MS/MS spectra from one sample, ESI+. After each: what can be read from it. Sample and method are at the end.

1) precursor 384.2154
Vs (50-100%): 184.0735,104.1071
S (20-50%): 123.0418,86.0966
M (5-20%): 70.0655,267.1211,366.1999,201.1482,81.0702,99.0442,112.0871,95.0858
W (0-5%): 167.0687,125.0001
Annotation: Tentatively the lipid LPC 8:0 (C16H34NO7P, [M+H]+). RT 3.7 min.
Annotated peaks: 70.0655 C4H8N+; 81.0702 C6H9+; 86.0966 C5H12N+; 95.0858 C7H11+; 99.0442 C5H7O2+; 104.1071 C5H14NO+; 125.0001 C2H6O4P+; 184.0735 C5H15NO4P+; 201.1482 C11H21O3+

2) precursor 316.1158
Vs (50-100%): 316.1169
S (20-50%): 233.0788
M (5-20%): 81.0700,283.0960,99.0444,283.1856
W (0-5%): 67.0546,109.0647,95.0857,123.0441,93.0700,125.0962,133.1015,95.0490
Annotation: Ion formula probably C15H19NNaO5+. This ion alone may not settle the call. RT 3.7 min.
Annotated peaks: 67.0546 C5H7+; 81.0700 C6H9+; 93.0700 C7H9+; 95.0490 C6H7O+; 95.0857 C7H11+; 99.0444 C5H7O2+; 109.0647 C7H9O+; 123.0441 C7H7O2+; 125.0962 C8H13O+; 133.1015 C10H13+; 233.0788 C11H14NaO4+; 316.1169 C15H19NNaO5+ (precursor)

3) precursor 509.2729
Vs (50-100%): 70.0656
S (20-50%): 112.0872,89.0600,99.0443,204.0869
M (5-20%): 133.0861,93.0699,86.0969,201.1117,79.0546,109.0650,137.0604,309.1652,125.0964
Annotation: Fragments with one fitting formula: 137.0604 C8H9O2+, 133.0861 C6H13O3+, 125.0964 C8H13O+, 112.0872 C5H10N3+, 109.0650 C7H9O+, 99.0443 C5H7O2+, 93.0699 C7H9+, 89.0600 C4H9O2+, 86.0969 C5H12N+, 79.0546 C6H7+, 70.0656 C4H8N+. Ranked ion formulas (unconfirmed): C23H37N6O7+ 0.09. RT 3.7 min.

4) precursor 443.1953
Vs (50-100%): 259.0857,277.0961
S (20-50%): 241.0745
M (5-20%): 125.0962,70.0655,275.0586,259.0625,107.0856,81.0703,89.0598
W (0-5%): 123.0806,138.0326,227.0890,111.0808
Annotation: Fragments with one fitting formula: 125.0962 C8H13O+, 107.0856 C8H11+, 89.0598 C4H9O2+, 81.0703 C6H9+, 70.0655 C4H8N+. RT 3.7 min.

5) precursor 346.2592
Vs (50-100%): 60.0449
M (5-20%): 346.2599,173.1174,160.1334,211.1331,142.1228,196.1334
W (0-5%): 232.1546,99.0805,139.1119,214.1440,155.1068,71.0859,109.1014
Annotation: Ranked ion formulas (unconfirmed): C18H36NO5+ 0.65. If C18H36NO5+: assigned ions: 232.1546 C11H22NO4+, 173.1174 C9H17O3+, 160.1334 C8H18NO2+, 142.1228 C8H16NO+, 139.1119 C9H15O+, 99.0805 C6H11O+, 60.0449 C2H6NO+. RT 3.7 min.

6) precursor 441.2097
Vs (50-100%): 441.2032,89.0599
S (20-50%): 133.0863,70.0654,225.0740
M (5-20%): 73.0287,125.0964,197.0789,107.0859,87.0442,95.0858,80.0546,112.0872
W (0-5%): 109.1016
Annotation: Fragments with one fitting formula: 133.0863 C6H13O3+, 125.0964 C8H13O+, 112.0872 C5H10N3+, 109.1016 C8H13+, 107.0859 C8H11+, 95.0858 C7H11+, 89.0599 C4H9O2+, 87.0442 C4H7O2+, 73.0287 C3H5O2+, 70.0654 C4H8N+. Ranked ion formulas (unconfirmed): C18H29N6O7+ 0.13. RT 3.8 min.

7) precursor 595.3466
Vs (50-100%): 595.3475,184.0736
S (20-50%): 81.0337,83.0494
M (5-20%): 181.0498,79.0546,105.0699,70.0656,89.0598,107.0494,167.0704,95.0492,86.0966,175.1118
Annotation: Fragments with one fitting formula: 107.0494 C7H7O+, 105.0699 C8H9+, 95.0492 C6H7O+, 89.0598 C4H9O2+, 86.0966 C5H12N+, 83.0494 C5H7O+, 81.0337 C5H5O+, 79.0546 C6H7+, 70.0656 C4H8N+. RT 3.8 min.

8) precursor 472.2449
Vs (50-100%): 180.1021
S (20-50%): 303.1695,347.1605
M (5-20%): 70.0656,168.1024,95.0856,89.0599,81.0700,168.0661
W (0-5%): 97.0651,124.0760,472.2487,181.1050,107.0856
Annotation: Ion formula probably C25H34N3O6+. This spectrum alone may not be enough to confirm it. RT 3.8 min.
Possible structures for C25H33N3O6 [M+H]+ (probability): O=C(C=Cc1ccc(O)c(O)c1)NCCCCNCCCNC(=O)CCc1ccc(O)c(O)c1: 0.14; NCCCCN(CCCNC(=O)CCc1ccc(O)c(O)c1)C(=O)C=Cc1ccc(O)c(O)c1 (in silico): 0.03; something else: 0.83
Annotated peaks: 70.0656 C4H8N+; 81.0700 C6H9+; 95.0856 C7H11+; 168.0661 C8H10NO3+; 168.1024 C9H14NO2+; 180.1021 C10H14NO2+; 347.1605 C18H23N2O5+; 472.2487 C25H34N3O6+ (precursor)

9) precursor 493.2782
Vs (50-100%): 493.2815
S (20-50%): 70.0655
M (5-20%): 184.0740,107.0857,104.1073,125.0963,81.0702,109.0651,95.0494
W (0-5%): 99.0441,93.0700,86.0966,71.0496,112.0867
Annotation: Fragments with one fitting formula: 125.0963 C8H13O+, 112.0867 C5H10N3+, 109.0651 C7H9O+, 107.0857 C8H11+, 104.1073 C5H14NO+, 99.0441 C5H7O2+, 95.0494 C6H7O+, 93.0700 C7H9+, 86.0966 C5H12N+, 81.0702 C6H9+, 71.0496 C4H7O+, 70.0655 C4H8N+. RT 3.8 min.

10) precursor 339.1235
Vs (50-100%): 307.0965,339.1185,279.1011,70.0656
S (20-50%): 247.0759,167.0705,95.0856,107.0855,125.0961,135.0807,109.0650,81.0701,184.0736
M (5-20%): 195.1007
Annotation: Fragments with one fitting formula: 135.0807 C9H11O+, 125.0961 C8H13O+, 109.0650 C7H9O+, 107.0855 C8H11+, 95.0856 C7H11+, 81.0701 C6H9+, 70.0656 C4H8N+. RT 3.8 min.

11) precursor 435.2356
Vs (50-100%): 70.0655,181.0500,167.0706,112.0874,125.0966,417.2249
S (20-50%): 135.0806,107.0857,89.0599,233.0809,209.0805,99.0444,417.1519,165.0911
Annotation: Losses from the precursor: H2O to 417.2249. Fragments with one fitting formula: 135.0806 C9H11O+, 125.0966 C8H13O+, 112.0874 C5H10N3+, 107.0857 C8H11+, 99.0444 C5H7O2+, 89.0599 C4H9O2+, 70.0655 C4H8N+. Ranked ion formulas (unconfirmed): C20H31N6O5+ 0.46. RT 3.8 min.

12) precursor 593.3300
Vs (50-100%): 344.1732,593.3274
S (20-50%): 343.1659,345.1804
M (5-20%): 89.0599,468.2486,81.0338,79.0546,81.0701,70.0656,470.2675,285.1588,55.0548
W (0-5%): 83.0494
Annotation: Fragments with one fitting formula: 89.0599 C4H9O2+, 81.0701 C6H9+, 81.0338 C5H5O+, 79.0546 C6H7+, 70.0656 C4H8N+, 55.0548 C4H7+. RT 3.8 min.

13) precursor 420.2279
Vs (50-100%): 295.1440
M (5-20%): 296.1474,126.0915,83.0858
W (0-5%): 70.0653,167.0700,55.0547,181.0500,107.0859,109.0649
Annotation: Ion formula probably C25H30N3O3+. RT 3.8 min.
Annotated peaks: 70.0653 C4H8N+; 83.0858 C6H11+; 126.0915 C7H12NO+; 167.0700 C9H11O3+; 295.1440 C18H19N2O2+

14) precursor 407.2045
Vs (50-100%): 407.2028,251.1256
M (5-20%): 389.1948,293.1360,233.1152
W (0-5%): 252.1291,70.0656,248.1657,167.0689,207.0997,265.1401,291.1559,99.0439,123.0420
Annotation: C20H32NaO7+; most likely C20H32O7 as [M+Na]+. No structure assigned. A better scan would help confirm this. RT 3.8 min.
Annotated peaks: 167.0689 C7H12NaO3+; 207.0997 C10H16NaO3+; 233.1152 C12H18NaO3+; 251.1256 C12H20NaO4+; 293.1360 C14H22NaO5+; 389.1948 C20H30NaO6+; 407.2028 C20H32NaO7+ (precursor)

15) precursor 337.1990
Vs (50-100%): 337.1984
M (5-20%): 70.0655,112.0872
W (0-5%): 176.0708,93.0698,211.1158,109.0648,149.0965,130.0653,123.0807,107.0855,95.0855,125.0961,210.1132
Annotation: Ranked ion formulas (unconfirmed): C15H25N6O3+ 0.57. The first would be C15H24N6O3 as [M+H]+. If C15H25N6O3+: assigned ions: 210.1132 C11H16NO3+, 176.0708 C10H10NO2+, 149.0965 C10H13O+, 130.0653 C9H8N+, 125.0961 C8H13O+, 123.0807 C8H11O+, 112.0872 C5H10N3+, 109.0648 C7H9O+, 107.0855 C8H11+, 95.0855 C7H11+, 93.0698 C7H9+, 70.0655 C4H8N+. RT 3.8 min.

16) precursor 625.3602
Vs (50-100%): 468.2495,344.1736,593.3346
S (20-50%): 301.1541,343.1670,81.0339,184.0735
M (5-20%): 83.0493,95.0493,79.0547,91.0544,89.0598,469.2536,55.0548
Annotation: C34H49N4O7+; most likely C34H48N4O7 as [M+H]+. No structure assigned. Likely class: Tetrapyrroles and derivatives. A better scan would help confirm this. RT 3.8 min.
Annotated peaks: 55.0548 C4H7+; 79.0547 C6H7+; 81.0339 C5H5O+; 83.0493 C5H7O+; 91.0544 C7H7+; 95.0493 C6H7O+; 184.0735 C9H12O4+•; 301.1541 C17H21N2O3+; 343.1670 C19H23N2O4+; 344.1736 C19H24N2O4+•; 468.2495 C26H34N3O5+; 593.3346 C33H45N4O6+

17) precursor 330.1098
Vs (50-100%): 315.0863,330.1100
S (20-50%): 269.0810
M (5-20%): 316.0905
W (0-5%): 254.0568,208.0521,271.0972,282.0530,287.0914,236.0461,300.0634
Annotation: Likely metal adduct ion. RT 3.8 min.

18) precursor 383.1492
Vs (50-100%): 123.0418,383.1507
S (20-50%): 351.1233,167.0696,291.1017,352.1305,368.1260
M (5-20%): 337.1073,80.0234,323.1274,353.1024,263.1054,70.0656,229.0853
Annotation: Losses from the precursor: CH4O to 351.1233, C2H6O to 337.1073, C2H4O2 to 323.1274. Fragments with one fitting formula: 70.0656 C4H8N+. RT 3.8 min.

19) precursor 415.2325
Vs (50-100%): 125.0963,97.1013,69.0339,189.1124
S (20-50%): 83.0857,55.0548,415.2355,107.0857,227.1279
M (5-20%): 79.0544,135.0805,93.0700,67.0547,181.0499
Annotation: C21H35O8+; most likely C21H34O8 as [M+H]+. No structure assigned. RT 3.8 min.
Annotated peaks: 55.0548 C4H7+; 67.0547 C5H7+; 69.0339 C4H5O+; 79.0544 C6H7+; 83.0857 C6H11+; 93.0700 C7H9+; 97.1013 C7H13+; 107.0857 C8H11+; 125.0963 C8H13O+; 135.0805 C9H11O+; 181.0499 C9H9O4+; 189.1124 C9H17O4+; 227.1279 C12H19O4+; 415.2355 C21H35O8+ (precursor)

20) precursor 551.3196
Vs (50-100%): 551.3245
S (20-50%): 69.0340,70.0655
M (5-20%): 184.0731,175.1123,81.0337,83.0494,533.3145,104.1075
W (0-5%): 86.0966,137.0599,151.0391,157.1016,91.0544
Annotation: Fragments with one fitting formula: 157.1016 C12H13+, 104.1075 C5H14NO+, 91.0544 C7H7+, 86.0966 C5H12N+, 83.0494 C5H7O+, 81.0337 C5H5O+, 70.0655 C4H8N+, 69.0340 C4H5O+. RT 3.8 min.

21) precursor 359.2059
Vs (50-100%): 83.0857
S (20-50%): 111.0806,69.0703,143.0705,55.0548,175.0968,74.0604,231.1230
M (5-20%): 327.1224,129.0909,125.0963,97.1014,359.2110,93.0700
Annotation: Ion formula probably C18H31O7+. RT 3.8 min.
Possible structures for C18H30O7 [M+H]+ (probability): 9-[(8-carboxyoctanoyl)oxy]-9-oxononanoic acid, O=C(O)CCCCCCCC(=O)OC(=O)CCCCCCCC(=O)O: 0.16; something else: 0.84
Annotated peaks: 55.0548 C4H7+; 69.0703 C5H9+; 83.0857 C6H11+; 93.0700 C7H9+; 97.1014 C7H13+; 111.0806 C7H11O+; 125.0963 C8H13O+; 129.0909 C7H13O2+; 143.0705 C7H11O3+; 175.0968 C8H15O4+; 231.1230 C11H19O5+; 359.2110 C18H31O7+ (precursor)

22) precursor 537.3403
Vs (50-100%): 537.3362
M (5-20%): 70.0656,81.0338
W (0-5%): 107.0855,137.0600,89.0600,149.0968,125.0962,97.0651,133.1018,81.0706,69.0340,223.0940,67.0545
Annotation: Fragments with one fitting formula: 149.0968 C10H13O+, 133.1018 C10H13+, 125.0962 C8H13O+, 107.0855 C8H11+, 97.0651 C6H9O+, 89.0600 C4H9O2+, 81.0706 C6H9+, 81.0338 C5H5O+, 70.0656 C4H8N+, 69.0340 C4H5O+, 67.0545 C5H7+. RT 3.9 min.

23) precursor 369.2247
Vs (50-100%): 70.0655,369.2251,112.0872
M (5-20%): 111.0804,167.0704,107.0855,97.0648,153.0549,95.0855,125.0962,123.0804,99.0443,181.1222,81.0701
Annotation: Tentatively H-arg-pro-pro-oh sulfate salt, NC(N)=NCCCC(N)C(=O)N1CCCC1C(=O)N1CCCC1C(=O)O or a related isomer (C16H28N6O4, [M+H]+). RT 3.9 min.
Possible structures for C16H28N6O4 [M+H]+ (probability): H-arg-pro-pro-oh sulfate salt, NC(N)=NCCCC(N)C(=O)N1CCCC1C(=O)N1CCCC1C(=O)O: 0.68; something else: 0.32
Annotated peaks: 70.0655 C4H8N+; 81.0701 C6H9+; 95.0855 C7H11+; 97.0648 C6H9O+; 99.0443 C5H7O2+; 107.0855 C8H11+; 111.0804 C7H11O+; 112.0872 C5H10N3+; 123.0804 C8H11O+; 125.0962 C8H13O+; 153.0549 C8H9O3+; 167.0704 C9H11O3+; 181.1222 C11H17O2+; 369.2251 C16H29N6O4+ (precursor)

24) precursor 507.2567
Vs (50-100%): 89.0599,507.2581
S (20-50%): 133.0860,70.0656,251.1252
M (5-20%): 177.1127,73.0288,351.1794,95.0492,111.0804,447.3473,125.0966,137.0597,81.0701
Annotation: Fragments with one fitting formula: 133.0860 C6H13O3+, 125.0966 C8H13O+, 111.0804 C7H11O+, 95.0492 C6H7O+, 89.0599 C4H9O2+, 81.0701 C6H9+, 73.0288 C3H5O2+, 70.0656 C4H8N+. RT 3.9 min.

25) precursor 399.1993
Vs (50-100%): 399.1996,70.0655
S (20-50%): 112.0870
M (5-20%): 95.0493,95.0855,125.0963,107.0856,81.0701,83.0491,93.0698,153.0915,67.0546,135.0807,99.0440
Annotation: Fragments with one fitting formula: 153.0915 C9H13O2+, 135.0807 C9H11O+, 125.0963 C8H13O+, 112.0870 C5H10N3+, 107.0856 C8H11+, 99.0440 C5H7O2+, 95.0855 C7H11+, 95.0493 C6H7O+, 93.0698 C7H9+, 83.0491 C5H7O+, 81.0701 C6H9+, 70.0655 C4H8N+, 67.0546 C5H7+. Ranked ion formulas (unconfirmed): C16H27N6O6+ 0.10. RT 3.9 min.

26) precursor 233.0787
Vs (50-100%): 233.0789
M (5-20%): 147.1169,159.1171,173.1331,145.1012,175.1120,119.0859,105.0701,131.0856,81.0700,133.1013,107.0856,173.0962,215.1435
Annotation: C11H14NaO4+; most likely C11H14O4 as [M+Na]+. No structure assigned. RT 3.9 min.
Annotated peaks: 81.0700 C6H9+; 105.0701 C8H9+; 107.0856 C8H11+; 119.0859 C9H11+; 131.0856 C10H11+; 233.0789 C11H14NaO4+ (precursor)

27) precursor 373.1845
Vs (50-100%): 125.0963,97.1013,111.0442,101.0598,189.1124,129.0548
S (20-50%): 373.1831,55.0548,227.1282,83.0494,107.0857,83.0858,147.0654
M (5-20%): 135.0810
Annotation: Fragments with one fitting formula: 135.0810 C9H11O+, 129.0548 C6H9O3+, 125.0963 C8H13O+, 111.0442 C6H7O2+, 107.0857 C8H11+, 101.0598 C5H9O2+, 97.1013 C7H13+, 83.0858 C6H11+, 83.0494 C5H7O+, 55.0548 C4H7+. Ranked ion formulas (unconfirmed): C18H29O8+ 0.37. RT 3.9 min.

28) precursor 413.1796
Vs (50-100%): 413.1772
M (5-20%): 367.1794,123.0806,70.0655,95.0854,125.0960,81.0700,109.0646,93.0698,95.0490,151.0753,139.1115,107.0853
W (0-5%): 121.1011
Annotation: Fragments with one fitting formula: 125.0960 C8H13O+, 123.0806 C8H11O+, 121.1011 C9H13+, 107.0853 C8H11+, 95.0854 C7H11+, 93.0698 C7H9+, 81.0700 C6H9+, 70.0655 C4H8N+. RT 3.9 min.

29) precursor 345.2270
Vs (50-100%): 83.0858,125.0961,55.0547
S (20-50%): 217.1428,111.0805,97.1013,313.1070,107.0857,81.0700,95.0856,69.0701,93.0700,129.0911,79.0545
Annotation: Ion formula probably C18H33O6+. RT 3.9 min.
Annotated peaks: 55.0547 C4H7+; 69.0701 C5H9+; 79.0545 C6H7+; 81.0700 C6H9+; 83.0858 C6H11+; 93.0700 C7H9+; 95.0856 C7H11+; 97.1013 C7H13+; 107.0857 C8H11+; 111.0805 C7H11O+; 125.0961 C8H13O+; 129.0911 C7H13O2+; 217.1428 C11H21O4+

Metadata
Source: Homo sapiens
MS platform: Q Exactive
Run details: extract: 50% methanol; method: C18 RP-UHPLC Q Exactive positive; swab type: S3; material: feces
Title: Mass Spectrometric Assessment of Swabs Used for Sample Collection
